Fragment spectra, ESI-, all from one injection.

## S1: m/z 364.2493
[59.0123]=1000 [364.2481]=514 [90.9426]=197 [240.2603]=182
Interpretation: Tentative composition C21H34NO4-. Much of the strong signal is not assigned to this ion. tR 1.6 min. Energy setting: 32.5.

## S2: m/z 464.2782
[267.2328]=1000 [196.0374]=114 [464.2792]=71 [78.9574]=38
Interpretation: Ion formula C22H43NO7P-; adduct and structure open. tR 2.4 min. Energy setting: 32.5.

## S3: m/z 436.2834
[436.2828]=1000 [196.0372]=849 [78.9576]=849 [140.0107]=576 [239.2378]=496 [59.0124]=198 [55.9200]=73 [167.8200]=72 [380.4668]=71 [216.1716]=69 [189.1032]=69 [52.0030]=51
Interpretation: Ion formula C21H43NO6P-; adduct and structure open. tR 2.5 min. Energy setting: 32.5.

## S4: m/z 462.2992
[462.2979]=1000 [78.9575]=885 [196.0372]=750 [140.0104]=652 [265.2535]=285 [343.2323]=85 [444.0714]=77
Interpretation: Fragment formulas: 196.0372 C5H11NO5P-, 140.0104 C2H7NO4P-. Ion formula C23H45NO6P-; adduct and structure open. Likely class: Glycerophospholipids. Estimated probability 1.00. tR 2.5 min. Energy setting: 32.5.

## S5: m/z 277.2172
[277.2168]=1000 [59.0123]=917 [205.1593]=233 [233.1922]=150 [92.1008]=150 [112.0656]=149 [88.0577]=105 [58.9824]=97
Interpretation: Tentative composition C18H29O2-. Possibly formed in the source. The spectrum may be mixed. tR 2.4 min. Energy setting: 32.5.

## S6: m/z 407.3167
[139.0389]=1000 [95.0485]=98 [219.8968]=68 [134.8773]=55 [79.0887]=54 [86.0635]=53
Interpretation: Tentative composition C25H43O4-. Estimated probability 0.50. tR 2.5 min. Energy setting: 32.5.

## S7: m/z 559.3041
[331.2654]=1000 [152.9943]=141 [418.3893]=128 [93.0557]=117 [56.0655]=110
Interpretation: Peaks explained: 152.9943 C3H6O5P-, 93.0557 C3H9O3-. Tentative composition C28H48O9P-. tR 2.3 min. Energy setting: 32.5.

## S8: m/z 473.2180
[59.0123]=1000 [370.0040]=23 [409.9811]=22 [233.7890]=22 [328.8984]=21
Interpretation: Tentative composition C26H33O8-. Much of the strong signal is not assigned to this ion. tR 1.7 min. Energy setting: 32.5.

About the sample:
Species: Homo sapiens
Acquired on: Thermo Q Exactive Orbitrap
This injection: extract: MeOH:MeCN:H2O (5:3:2); method: lipidomics, negative mode; material: cultured CD34+-derived reticulocytes
Study: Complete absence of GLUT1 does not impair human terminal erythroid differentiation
